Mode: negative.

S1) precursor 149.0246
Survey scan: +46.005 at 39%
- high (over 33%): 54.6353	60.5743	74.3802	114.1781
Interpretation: Tentative composition C8H5O3-. This scan alone may not settle the call. Retention time: 968 s. Collision energy 40.

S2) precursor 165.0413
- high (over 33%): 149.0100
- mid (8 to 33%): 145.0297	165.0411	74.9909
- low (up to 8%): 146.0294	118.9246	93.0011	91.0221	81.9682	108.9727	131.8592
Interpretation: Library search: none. Candidate ion formulas, none certain: C6H13OS2- (score 0.47, explains 47%). Retention time: 968 s. Collision energy 40.

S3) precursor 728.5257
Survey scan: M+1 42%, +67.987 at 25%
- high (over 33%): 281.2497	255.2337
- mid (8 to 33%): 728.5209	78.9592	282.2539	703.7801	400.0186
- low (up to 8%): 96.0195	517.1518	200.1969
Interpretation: Likely formula C40H76NO8P ([M-H]-, ion C40H75NO8P-). Estimated probability 0.70. Retention time: 968 s. Collision energy 40.
Annotated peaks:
728.5209 = C40H75NO8P- precursor
281.2497 = C18H33O2-
255.2337 = C16H31O2-
78.9592 = O3P-
Candidates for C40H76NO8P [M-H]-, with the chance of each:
PE-NMe(18:2(9Z,12Z)/16:0), CCCCCC=CCC=CCCCCCCCC(=O)OCC(COP(=O)(O)OCCNC)OC(=O)CCCCCCCCCCCCCCC, p=0.11
PE-NMe(16:0/18:2(9Z,12Z)), CCCCCC=CCC=CCCCCCCCC(=O)OC(COC(=O)CCCCCCCCCCCCCCC)COP(=O)(O)OCCNC, p=0.09
none of these, p=0.80

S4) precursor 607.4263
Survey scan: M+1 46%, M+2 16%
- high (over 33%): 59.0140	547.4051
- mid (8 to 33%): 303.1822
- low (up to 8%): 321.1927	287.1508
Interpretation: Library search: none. Candidate ion formulas, none certain: C32H63O8S- (score 0.88, explains 95%). Assuming C32H63O8S-: peaks explained: 547.4051 C30H59O6S-, 321.1927 C15H29O7-, 303.1822 C15H27O6-, 59.0140 C2H3O2-. Precursor loses C2H4O2 to 547.4051. Retention time: 968 s. Collision energy 40.

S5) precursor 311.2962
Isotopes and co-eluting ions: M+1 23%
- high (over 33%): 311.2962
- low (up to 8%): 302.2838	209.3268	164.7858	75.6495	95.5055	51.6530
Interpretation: Tentative composition C20H39O2-. This scan alone may not settle the call. Retention time: 968 s. Collision energy 40.

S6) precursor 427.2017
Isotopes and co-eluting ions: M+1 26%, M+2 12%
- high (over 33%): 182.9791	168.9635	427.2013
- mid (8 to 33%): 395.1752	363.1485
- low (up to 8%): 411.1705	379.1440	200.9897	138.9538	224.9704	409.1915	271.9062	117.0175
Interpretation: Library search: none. Candidate ion formulas, none certain: C18H35O9S- (score 0.35, explains 76%). Precursor loses CH4O to 395.1752. Retention time: 969 s. Collision energy 40.

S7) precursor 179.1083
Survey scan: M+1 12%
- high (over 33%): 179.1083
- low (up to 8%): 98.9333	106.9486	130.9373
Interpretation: Tentative composition C11H15O2-. Retention time: 969 s. Collision energy 40.

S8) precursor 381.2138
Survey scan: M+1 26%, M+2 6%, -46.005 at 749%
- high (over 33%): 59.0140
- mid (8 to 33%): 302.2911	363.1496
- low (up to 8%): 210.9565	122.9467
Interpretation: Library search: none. Candidate ion formulas, none certain: C17H33O9- (score 0.29, explains 42%). Retention time: 969 s. Collision energy 40.

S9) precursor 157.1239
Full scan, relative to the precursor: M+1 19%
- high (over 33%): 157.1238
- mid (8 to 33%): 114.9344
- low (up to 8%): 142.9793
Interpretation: Ion formula C9H17O2-; adduct and structure open. This scan alone may not settle the call. Retention time: 970 s. Collision energy 40.

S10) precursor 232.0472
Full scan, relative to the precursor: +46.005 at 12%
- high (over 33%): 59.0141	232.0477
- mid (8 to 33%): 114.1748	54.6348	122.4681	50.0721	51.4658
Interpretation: Tentative composition C8H10NO7-. This scan alone may not settle the call. Estimated probability 0.78. Retention time: 970 s. Collision energy 40.
Annotated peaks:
232.0477 = C8H10NO7- precursor
59.0141 = C2H3O2-
Candidates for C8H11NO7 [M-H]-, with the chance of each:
2,3-diacetyloxy-4-amino-4-oxobutanoic acid, CC(=O)OC(C(N)=O)C(OC(C)=O)C(=O)O, p=0.17
CC(=O)OC1COC2C(O[N+](=O)[O-])COC12, p=0.04
none of these, p=0.79

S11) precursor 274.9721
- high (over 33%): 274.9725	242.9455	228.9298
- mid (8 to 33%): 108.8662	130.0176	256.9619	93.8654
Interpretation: Likely inorganic or metal-containing ion. Estimated probability 0.80. Retention time: 971 s. Collision energy 40.

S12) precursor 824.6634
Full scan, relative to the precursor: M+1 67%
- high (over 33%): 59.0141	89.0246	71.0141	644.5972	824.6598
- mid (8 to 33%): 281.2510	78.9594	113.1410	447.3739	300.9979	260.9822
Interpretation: A weak lead: HexCer 42:2;O3, C48H91NO9, [M-H]-. This scan alone may not settle the call. Estimated probability 0.66. Retention time: 971 s. Collision energy 40.
Annotated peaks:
824.6598 = C48H90NO9- precursor
447.3739 = C28H49NO3-•
89.0246 = C3H5O3-
71.0141 = C3H3O2-
59.0141 = C2H3O2-

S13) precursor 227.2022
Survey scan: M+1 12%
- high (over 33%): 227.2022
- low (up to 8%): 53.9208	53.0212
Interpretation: Tentative composition C14H27O2-. This scan alone may not settle the call. Retention time: 972 s. Collision energy 40.

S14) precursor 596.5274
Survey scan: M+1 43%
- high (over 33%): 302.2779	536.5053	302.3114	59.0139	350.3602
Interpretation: Ion formula C36H70NO5-; adduct and structure open. Some main peaks are unassigned, so the spectrum may be mixed. Retention time: 972 s. Collision energy 40.

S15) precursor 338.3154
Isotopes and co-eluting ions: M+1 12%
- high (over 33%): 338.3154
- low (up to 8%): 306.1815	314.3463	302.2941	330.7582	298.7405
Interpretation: Tentative composition C22H41O2-. The selected precursor is its M+1 isotope peak. Retention time: 973 s. Collision energy 40.

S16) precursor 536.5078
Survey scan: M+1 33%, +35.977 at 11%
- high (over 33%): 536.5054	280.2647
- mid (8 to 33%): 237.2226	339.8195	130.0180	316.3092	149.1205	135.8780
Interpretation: Likely formula C34H67NO3 ([M-H]-, ion C34H66NO3-). This scan alone may not settle the call. Estimated probability 0.82. Retention time: 973 s. Collision energy 40.
Annotated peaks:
536.5054 = C34H66NO3- precursor
280.2647 = C18H34NO-
237.2226 = C16H29O-
149.1205 = C10H15N-•

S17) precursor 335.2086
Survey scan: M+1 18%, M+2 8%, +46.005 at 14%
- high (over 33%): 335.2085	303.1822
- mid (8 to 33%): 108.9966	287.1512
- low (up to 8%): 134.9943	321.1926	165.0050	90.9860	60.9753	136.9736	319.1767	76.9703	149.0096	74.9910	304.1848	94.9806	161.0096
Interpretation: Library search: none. Candidate ion formulas, none certain: C16H31O7- (score 0.87, explains 60%). The first would be C16H32O7 as [M-H]-. Assuming C16H31O7-: main product ions: 321.1926 C15H29O7-, 319.1767 C15H27O7-, 303.1822 C15H27O6-, 287.1512 C14H23O6-, 165.0050 C4H5O7-, 149.0096 C4H5O6-, 136.9736 C2HO7-, 134.9943 C3H3O6-. Precursor loses CH4O to 303.1822. Retention time: 973 s. Collision energy 40.

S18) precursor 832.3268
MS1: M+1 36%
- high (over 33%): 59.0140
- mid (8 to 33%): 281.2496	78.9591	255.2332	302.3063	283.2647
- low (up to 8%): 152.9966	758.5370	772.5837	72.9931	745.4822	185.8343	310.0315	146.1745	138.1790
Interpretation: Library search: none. No confident formula. Retention time: 974 s. Collision energy 40.

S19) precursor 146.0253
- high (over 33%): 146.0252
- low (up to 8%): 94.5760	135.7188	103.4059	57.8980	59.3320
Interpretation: Tentative composition C8H4NO2-. This scan alone may not settle the call. Retention time: 975 s. Collision energy 40.

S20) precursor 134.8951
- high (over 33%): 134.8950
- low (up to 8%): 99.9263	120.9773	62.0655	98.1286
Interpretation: Likely inorganic or metal-containing ion. Estimated probability 0.65. Retention time: 975 s. Collision energy 40.

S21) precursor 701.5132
- high (over 33%): 283.2645	152.9960	701.5068	78.9592	281.2495	255.2340	256.2375	302.2708	302.3123	282.2533	419.2586
- mid (8 to 33%): 437.2706	168.9451	257.2370	565.5605	294.8902	269.1692
Interpretation: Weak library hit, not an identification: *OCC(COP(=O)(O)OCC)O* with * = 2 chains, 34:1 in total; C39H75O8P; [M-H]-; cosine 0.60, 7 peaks. No confident formula. The spectrum may be mixed. Retention time: 977 s. Collision energy 40.

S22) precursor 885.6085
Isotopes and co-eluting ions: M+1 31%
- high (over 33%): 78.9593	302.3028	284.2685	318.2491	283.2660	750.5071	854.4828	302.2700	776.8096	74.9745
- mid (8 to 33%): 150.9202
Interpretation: Tentative composition C48H87NO11P-. The selected precursor is its M+1 isotope peak. Retention time: 977 s. Collision energy 40.

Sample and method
Organism or sample type: Mus musculus
Acquired on: Thermo Q Exactive HF hybrid Orbitrap
Study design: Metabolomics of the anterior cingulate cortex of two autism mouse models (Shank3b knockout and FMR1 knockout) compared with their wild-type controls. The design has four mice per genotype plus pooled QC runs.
Genotype: wild type
Strain: FVB129 (wild-type control for FMR1)
Material: anterior cingulate cortex
Sample metadata: treatment: WT; chromatography: Reversed phase; Thermo Hypersil GOLD aQ (100 x 2.1mm,1.9um)
Data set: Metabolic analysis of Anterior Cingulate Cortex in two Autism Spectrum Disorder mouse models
